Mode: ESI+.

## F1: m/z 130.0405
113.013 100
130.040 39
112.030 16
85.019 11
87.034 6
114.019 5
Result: [M+H]+ of C4H4FN3O, probably 5-Fluorocytosine, Nc1[nH]c(=O)ncc1F. Likely class: Diazines. It comes off at 37 s.
Peak assignments: 130.040: precursor | 113.013: C4H2FN2O+ loss of NH3 | 112.030: C4H3FN3+ loss of H2O | 85.019: C3H2FN2+ loss of CH3NO
Ranked candidates for C4H4FN3O [M+H]+: 5-Fluorocytosine, Nc1[nH]c(=O)ncc1F 74% | not listed 26%

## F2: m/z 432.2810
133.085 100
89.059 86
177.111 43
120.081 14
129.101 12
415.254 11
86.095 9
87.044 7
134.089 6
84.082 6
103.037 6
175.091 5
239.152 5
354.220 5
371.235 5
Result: [M+NH4]+ of C18H38O10, probably Nonaethylene glycol, OCCOCCOCCOCCOCCOCCOCCOCCOCCO. Likely class: Organooxygen compounds. It comes off at 179 s.
Peak assignments: 415.254: C18H39O10+ loss of NH3 | 177.111: C8H17O4+ | 133.085: C6H13O3+ | 89.059: C4H9O2+ | 87.044: C4H7O2+
Ranked candidates for C18H38O10 [M+NH4]+: Nonaethylene glycol, OCCOCCOCCOCCOCCOCCOCCOCCOCCO 85% | not listed 15%

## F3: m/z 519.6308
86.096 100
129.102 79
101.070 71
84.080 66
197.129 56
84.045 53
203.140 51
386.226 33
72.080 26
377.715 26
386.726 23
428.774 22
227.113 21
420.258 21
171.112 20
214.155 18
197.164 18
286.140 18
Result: By mass alone: 101.070 C4H9N2O+, 86.096 C5H12N+, 84.080 C5H10N+, 84.045 C4H6NO+, 72.080 C4H10N+. Often a marker: 86.096 (leucine or isoleucine immonium), 84.080 (lysine or pipecolate immonium), 84.045 (glutamate or glutamine fragment); isomers are possible. It comes off at 190 s.

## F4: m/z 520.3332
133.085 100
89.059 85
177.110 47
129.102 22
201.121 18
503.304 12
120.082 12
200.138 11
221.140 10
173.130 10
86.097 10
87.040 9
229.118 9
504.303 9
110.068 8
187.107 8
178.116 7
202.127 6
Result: [M+NH4]+ of C22H46O12, probably undecaethylene glycol, OCCOCCOCCOCCOCCOCCOCCOCCOCCOCCOCCO. A better scan would help confirm this. It comes off at 194 s.
Peak assignments: 503.304: C22H47O12+ loss of NH3 | 221.140: C13H19NO2+• | 133.085: C6H13O3+ | 89.059: C4H9O2+
Ranked candidates for C22H46O12 [M+NH4]+: undecaethylene glycol, OCCOCCOCCOCCOCCOCCOCCOCCOCCOCCOCCO 79% | CCOC(O)COCCOCCOCCOCCOCCOCCOCCOCCOCCO 5% | not listed 16%

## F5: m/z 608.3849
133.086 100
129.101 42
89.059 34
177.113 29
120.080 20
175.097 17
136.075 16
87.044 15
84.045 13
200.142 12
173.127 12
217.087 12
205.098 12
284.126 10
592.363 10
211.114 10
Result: Best ion formula, uncertain: C26H58NO14+. A better scan would help confirm this. It comes off at 205 s.

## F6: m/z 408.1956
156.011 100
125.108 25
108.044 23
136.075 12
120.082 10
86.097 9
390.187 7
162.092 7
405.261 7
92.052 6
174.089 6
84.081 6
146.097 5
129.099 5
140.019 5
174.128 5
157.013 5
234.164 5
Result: Likely formula C20H29N3O4S ([M+H]+, ion C20H30N3O4S+). Likely class: Benzene and substituted derivatives. It comes off at 212 s.
Peak assignments: 156.011: C6H6NO2S+ | 136.075: C8H10NO+ | 108.044: C6H6NO+ | 92.052: C3H10NS+ | 86.097: C5H12N+ | 84.081: C5H10N+
Ranked candidates for C20H29N3O4S [M+H]+: CC(C)CN(CC(O)C(N)C(O)c1ccccc1)S(=O)(=O)c1ccc(N)cc1 (in silico) 6% | CC(C)(O)CN(CC(O)C(N)Cc1ccccc1)S(=O)(=O)c1ccc(N)cc1 6% | CC(C)CN(CC(O)C(N)Cc1cccc(O)c1)S(=O)(=O)c1ccc(N)cc1 (in silico) 5% | CC(C)CN(CC(O)C(N)Cc1ccccc1O)S(=O)(=O)c1ccc(N)cc1 (in silico) 4% | not listed 79%

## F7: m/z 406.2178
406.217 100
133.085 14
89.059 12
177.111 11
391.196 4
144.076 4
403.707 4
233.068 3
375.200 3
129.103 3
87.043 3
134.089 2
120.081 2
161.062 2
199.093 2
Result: By mass alone: 144.076 C5H10N3O2+, 120.081 C8H10N+, 89.059 C4H9O2+. Often a marker: 89.059 (polyethylene glycol unit); isomers are possible. It comes off at 221 s.

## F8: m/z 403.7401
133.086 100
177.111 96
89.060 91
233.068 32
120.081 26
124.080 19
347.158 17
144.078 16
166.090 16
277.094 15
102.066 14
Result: By mass alone: 133.086 C6H13O3+, 89.060 C4H9O2+. Often a marker: 133.086 (polyethylene glycol unit), 89.060 (polyethylene glycol unit); isomers are possible. It comes off at 221 s.

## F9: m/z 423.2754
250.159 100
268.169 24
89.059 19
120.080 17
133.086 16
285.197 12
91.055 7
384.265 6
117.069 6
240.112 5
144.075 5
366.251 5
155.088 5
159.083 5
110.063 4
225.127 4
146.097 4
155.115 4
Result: Best ion formula, uncertain: C25H35N4O2+. Another ion of the same compound would help confirm this. It comes off at 226 s.
Peak assignments: 384.265: C23H34N3O2+ loss of C2HN | 366.251: C23H32N3O+ loss of C2H3NO | 268.169: C18H22NO+ loss of C7H13N3O | 250.159: C18H20N+ loss of C7H15N3O2 | 240.112: C14H14N3O+ loss of C11H21NO | 120.080: C8H10N+ | 117.069: C9H9+ | 91.055: C7H7+

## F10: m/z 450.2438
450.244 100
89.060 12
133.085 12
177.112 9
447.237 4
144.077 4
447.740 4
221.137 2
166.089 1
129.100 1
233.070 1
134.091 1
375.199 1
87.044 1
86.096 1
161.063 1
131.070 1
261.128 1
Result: By mass alone: 131.070 C6H11O3+, 89.060 C4H9O2+, 87.044 C4H7O2+, 86.096 C5H12N+. Often a marker: 89.060 (polyethylene glycol unit); isomers are possible. It comes off at 228 s.

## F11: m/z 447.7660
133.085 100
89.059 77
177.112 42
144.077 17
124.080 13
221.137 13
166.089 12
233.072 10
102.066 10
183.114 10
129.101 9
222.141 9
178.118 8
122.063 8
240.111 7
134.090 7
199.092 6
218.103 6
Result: By mass alone: 133.085 C6H13O3+, 89.059 C4H9O2+. Often a marker: 133.085 (polyethylene glycol unit), 89.059 (polyethylene glycol unit); isomers are possible. It comes off at 228 s.

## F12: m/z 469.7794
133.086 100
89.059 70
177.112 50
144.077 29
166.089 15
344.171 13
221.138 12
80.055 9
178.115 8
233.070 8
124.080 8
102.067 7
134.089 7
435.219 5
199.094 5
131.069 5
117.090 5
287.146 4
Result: By mass alone: 133.086 C6H13O3+, 89.059 C4H9O2+. Often a marker: 133.086 (polyethylene glycol unit), 89.059 (polyethylene glycol unit); isomers are possible. It comes off at 230 s.

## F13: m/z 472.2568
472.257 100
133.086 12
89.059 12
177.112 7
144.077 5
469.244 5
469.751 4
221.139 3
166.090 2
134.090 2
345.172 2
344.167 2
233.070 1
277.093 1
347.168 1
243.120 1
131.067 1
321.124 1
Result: By mass alone: 133.086 C6H13O3+, 89.059 C4H9O2+. Often a marker: 133.086 (polyethylene glycol unit), 89.059 (polyethylene glycol unit); isomers are possible. It comes off at 231 s.

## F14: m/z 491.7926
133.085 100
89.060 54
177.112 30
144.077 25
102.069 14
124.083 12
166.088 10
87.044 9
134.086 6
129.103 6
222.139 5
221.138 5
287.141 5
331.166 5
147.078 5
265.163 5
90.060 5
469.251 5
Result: By mass alone: 89.060 C4H9O2+, 87.044 C4H7O2+. Often a marker: 89.060 (polyethylene glycol unit); isomers are possible. It comes off at 235 s.

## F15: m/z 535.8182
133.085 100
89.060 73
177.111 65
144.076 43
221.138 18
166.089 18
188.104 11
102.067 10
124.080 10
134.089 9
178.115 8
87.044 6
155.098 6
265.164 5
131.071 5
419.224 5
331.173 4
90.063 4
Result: By mass alone: 131.071 C6H11O3+, 89.060 C4H9O2+, 87.044 C4H7O2+. Often a marker: 89.060 (polyethylene glycol unit); isomers are possible. It comes off at 238 s.

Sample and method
Species: Homo sapiens
MS platform: maXis
Preparation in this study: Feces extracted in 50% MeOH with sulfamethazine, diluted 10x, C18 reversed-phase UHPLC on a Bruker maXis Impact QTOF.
Sample: material: feces; treatment: with buffer; method: C18 RP-UHPLC, Bruker maXis Impact; clinical group: HIV infection with opioid and methamphetamine addiction; extract: 50% methanol
Project: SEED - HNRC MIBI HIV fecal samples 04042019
Keywords: CMI, SEED, HIV, fecal, Human
